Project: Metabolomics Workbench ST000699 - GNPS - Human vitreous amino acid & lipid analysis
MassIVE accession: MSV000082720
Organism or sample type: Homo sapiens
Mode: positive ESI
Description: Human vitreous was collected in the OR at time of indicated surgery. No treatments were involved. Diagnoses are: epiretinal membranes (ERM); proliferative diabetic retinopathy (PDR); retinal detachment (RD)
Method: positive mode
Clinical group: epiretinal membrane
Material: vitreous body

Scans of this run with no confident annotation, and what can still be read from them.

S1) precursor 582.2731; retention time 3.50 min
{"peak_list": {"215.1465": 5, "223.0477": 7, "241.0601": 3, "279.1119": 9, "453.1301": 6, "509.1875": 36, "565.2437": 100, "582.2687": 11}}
Tentative composition C29H46NO7P2+.

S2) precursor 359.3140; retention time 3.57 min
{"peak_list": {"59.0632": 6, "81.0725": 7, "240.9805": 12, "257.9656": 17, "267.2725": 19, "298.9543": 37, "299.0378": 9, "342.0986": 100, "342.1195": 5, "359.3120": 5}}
Ion formula C21H43O4+; adduct and structure open. This scan alone may not settle the call. Some main peaks are unassigned, so the spectrum may be mixed.

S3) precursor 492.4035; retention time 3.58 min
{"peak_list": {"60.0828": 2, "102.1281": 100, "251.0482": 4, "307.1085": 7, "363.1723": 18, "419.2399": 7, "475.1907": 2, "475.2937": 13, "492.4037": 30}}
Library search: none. Candidate ion formulas, none certain: C30H54NO4+, score 0.15. Small ions: 102.1281 C6H16N+.

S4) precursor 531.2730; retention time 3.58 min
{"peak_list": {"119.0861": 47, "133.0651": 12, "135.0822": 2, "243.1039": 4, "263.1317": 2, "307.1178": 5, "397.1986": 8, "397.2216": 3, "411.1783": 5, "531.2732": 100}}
Tentative composition C33H39O6+. Another ion of the same compound would help confirm this.

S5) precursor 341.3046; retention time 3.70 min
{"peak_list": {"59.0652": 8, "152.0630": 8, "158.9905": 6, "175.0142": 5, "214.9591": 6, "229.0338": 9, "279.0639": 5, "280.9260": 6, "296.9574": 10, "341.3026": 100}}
Tentative composition C21H41O3+. Another ion of the same compound would help confirm this.

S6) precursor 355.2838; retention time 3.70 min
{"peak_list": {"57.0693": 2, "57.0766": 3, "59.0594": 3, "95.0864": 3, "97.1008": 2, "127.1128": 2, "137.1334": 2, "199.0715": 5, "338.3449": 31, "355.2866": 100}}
Tentative composition C21H39O4+. This scan alone may not settle the call.

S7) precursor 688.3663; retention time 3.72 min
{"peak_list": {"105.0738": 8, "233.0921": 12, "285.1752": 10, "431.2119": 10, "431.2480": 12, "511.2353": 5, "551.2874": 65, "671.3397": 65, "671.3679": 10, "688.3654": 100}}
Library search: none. Candidate ion formulas, none certain: C32H59NNaO11S+, score 0.33. Losses from the precursor: NH3 to 671.3397.

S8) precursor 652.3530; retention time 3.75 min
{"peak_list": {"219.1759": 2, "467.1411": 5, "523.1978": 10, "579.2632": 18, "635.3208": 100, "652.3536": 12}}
Tentative composition C34H56NO7P2+.

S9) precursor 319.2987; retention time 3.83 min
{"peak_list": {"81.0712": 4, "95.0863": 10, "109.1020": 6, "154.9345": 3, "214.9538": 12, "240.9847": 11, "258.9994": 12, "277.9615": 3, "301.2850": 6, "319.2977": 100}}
Tentative composition C22H39O+. This scan alone may not settle the call.

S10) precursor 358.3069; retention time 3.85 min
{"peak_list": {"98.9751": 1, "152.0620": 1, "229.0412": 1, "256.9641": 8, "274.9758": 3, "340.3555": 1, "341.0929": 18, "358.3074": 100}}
Tentative composition C22H41NNaO+. Another ion of the same compound would help confirm this.

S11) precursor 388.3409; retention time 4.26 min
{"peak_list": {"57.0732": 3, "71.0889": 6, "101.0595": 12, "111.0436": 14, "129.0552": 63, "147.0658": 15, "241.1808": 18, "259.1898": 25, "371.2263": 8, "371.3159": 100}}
Likely Di(2-ethylhexyl) adipate, CCCCC(CC)COC(=O)CCCCC(=O)OCC(CC)CCCC or a close isomer (C22H42O4, [M+NH4]+). Likely class: Fatty Acyls.
Ranked candidates for C22H42O4 [M+NH4]+: 0.42 Di(2-ethylhexyl) adipate, CCCCC(CC)COC(=O)CCCCC(=O)OCC(CC)CCCC; 0.07 Dioctyl adipate, CCCCCCCCOC(=O)CCCCC(=O)OCCCCCCCC; 0.51 not listed

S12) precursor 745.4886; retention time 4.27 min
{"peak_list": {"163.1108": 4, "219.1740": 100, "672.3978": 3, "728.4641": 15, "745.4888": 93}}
[M+NH4]+ of C44H61N3O6; best candidate, uncertain: CC(C)(C)c1cc(Cn2c(=O)n(Cc3cc(C(C)(C)C)c(O)c(C(C)(C)C)c3)c(=O)n(Cc3cc(C(C)(C)C)c(O)c(C(C)(C)C)c3)c2=O)ccc1O. Likely class: Benzene and substituted derivatives.
Ranked candidates for C44H61N3O6 [M+NH4]+: 0.67 CC(C)(C)c1cc(Cn2c(=O)n(Cc3cc(C(C)(C)C)c(O)c(C(C)(C)C)c3)c(=O)n(Cc3cc(C(C)(C)C)c(O)c(C(C)(C)C)c3)c2=O)ccc1O; 0.33 not listed

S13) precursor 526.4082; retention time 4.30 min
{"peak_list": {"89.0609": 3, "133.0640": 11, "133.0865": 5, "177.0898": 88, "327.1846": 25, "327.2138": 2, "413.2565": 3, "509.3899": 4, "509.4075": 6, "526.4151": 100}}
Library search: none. Candidate ion formulas, none certain: C30H56NO6+, score 0.25. Small ions: 133.0865 C6H13O3+.

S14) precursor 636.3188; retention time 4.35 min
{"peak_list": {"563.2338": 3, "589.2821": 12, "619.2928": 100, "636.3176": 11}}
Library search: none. Candidate ion formulas, none certain: C33H50NO9S+, score 0.31. Losses from the precursor: NH3 to 619.2928.

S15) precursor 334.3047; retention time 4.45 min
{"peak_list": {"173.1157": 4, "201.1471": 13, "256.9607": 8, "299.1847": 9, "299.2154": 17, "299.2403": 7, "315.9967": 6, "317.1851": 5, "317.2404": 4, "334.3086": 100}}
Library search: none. No confident formula.
